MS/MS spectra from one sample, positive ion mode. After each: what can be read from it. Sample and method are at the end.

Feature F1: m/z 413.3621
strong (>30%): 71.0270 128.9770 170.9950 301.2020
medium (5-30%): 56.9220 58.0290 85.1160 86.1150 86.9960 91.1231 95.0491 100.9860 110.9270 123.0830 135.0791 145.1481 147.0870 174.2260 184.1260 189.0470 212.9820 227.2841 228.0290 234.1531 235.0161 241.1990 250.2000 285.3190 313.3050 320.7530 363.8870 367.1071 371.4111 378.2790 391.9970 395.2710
No formula scored well. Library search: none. Observed at 4.7 min.

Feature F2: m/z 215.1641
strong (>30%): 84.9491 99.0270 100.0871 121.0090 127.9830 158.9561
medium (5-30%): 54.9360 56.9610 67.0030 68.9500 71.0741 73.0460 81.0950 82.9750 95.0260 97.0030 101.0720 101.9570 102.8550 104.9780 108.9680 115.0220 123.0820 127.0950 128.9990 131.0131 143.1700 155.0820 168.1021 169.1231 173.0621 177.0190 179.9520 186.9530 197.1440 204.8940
No formula scored well. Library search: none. Observed at 4.7 min.

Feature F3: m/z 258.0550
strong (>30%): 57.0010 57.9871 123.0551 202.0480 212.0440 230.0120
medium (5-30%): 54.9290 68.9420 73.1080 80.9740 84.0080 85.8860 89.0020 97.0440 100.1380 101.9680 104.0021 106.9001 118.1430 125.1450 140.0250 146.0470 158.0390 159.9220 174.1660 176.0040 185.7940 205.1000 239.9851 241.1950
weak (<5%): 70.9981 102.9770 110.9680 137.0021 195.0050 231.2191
No formula scored well. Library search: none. Observed at 4.8 min.

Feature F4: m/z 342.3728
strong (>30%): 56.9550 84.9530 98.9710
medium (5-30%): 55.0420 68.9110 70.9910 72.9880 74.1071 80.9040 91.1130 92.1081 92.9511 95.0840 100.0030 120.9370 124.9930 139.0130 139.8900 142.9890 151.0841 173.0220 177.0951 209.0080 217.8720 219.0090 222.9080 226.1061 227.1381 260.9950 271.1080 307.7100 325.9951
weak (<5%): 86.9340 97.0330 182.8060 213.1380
No formula scored well. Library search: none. Observed at 4.8 min.

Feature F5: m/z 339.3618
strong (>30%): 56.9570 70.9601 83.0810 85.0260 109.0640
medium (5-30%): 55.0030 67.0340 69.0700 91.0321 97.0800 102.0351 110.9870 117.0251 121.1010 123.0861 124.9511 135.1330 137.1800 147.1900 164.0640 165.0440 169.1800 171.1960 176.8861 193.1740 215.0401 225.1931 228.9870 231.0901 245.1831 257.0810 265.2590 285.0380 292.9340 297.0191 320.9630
No formula scored well. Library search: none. Observed at 4.8 min.

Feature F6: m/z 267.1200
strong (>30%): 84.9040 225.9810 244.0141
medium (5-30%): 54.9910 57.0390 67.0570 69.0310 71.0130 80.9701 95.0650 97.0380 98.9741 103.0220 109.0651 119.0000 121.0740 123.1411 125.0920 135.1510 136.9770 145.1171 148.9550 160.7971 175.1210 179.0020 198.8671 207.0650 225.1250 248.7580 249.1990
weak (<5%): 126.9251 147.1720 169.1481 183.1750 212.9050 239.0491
No formula scored well. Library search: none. Observed at 4.8 min.

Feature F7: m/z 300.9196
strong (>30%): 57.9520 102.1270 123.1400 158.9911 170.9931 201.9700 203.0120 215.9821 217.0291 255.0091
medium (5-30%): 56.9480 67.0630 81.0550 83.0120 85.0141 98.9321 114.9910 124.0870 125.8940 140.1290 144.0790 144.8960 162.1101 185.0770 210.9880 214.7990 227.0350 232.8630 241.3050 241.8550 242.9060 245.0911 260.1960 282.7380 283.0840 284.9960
No formula scored well. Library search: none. Observed at 4.8 min.

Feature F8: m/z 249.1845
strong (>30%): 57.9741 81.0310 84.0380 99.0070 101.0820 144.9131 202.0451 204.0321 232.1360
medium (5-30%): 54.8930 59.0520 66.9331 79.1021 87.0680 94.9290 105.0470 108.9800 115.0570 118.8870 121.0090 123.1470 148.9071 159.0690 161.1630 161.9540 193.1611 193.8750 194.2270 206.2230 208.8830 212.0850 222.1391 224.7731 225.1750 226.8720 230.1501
No formula scored well. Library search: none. Observed at 4.8 min.

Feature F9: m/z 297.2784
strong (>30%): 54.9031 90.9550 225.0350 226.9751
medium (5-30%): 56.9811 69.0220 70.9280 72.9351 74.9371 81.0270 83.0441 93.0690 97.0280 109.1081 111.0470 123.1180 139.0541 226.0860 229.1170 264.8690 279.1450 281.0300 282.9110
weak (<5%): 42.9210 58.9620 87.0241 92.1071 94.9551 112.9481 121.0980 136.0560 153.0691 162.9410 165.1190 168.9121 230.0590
No formula scored well. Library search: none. Observed at 4.8 min.

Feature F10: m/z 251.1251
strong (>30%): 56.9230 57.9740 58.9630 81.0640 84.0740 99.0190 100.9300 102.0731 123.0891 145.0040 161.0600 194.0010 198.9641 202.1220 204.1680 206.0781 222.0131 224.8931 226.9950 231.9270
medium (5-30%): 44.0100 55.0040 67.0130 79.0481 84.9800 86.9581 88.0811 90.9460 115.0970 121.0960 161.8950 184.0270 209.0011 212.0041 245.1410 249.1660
No formula scored well. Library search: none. Observed at 4.8 min.

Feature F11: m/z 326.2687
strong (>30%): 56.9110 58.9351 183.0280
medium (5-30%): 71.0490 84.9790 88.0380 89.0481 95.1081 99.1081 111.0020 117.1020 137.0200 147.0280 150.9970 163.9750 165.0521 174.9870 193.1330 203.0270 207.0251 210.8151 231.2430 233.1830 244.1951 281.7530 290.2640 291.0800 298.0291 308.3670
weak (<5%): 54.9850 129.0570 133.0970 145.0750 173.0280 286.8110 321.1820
No formula scored well. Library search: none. Observed at 4.8 min.

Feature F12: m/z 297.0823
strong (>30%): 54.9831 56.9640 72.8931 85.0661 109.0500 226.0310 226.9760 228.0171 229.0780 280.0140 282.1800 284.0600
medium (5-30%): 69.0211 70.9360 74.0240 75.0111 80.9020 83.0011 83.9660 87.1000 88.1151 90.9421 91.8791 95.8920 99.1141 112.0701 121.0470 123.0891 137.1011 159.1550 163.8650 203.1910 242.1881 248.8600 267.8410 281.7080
No formula scored well. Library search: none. Observed at 4.9 min.

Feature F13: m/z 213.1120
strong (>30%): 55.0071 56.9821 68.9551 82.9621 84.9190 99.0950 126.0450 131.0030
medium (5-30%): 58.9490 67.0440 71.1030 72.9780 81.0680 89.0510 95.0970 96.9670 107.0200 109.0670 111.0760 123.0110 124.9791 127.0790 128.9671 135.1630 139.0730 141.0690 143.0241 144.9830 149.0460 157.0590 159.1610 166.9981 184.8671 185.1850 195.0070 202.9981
Ion formula probably C11H17O4+. This spectrum alone may not be enough to confirm it. Some main peaks are unassigned, so the spectrum may be mixed. Observed at 4.9 min.

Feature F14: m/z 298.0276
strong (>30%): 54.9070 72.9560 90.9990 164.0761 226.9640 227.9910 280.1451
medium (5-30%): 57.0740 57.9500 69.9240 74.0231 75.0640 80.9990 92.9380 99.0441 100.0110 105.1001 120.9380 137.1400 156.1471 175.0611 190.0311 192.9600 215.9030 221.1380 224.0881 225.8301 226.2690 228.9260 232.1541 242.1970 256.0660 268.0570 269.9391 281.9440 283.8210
No formula scored well. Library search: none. Observed at 4.9 min.

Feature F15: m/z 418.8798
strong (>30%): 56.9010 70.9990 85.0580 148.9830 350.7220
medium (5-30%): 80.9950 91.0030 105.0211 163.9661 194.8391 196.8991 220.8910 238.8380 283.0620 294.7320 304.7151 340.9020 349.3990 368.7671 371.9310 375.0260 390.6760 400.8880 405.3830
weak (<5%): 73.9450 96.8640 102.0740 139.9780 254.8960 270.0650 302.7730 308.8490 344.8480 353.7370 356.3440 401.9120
Likely inorganic or metal-containing ion. Observed at 4.9 min.

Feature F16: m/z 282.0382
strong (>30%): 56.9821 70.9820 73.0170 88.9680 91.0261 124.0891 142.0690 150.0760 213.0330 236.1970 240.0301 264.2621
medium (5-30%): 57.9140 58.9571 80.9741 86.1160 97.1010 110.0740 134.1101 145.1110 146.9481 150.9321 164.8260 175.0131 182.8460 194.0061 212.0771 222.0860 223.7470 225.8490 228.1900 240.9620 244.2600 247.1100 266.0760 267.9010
No formula scored well. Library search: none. Observed at 5.0 min.

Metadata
Sample origin: Homo sapiens
MS platform: Orbitrap Eclipse
Material: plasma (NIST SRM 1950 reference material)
Method: MS/MS in quadrupole linear ion trap
Project: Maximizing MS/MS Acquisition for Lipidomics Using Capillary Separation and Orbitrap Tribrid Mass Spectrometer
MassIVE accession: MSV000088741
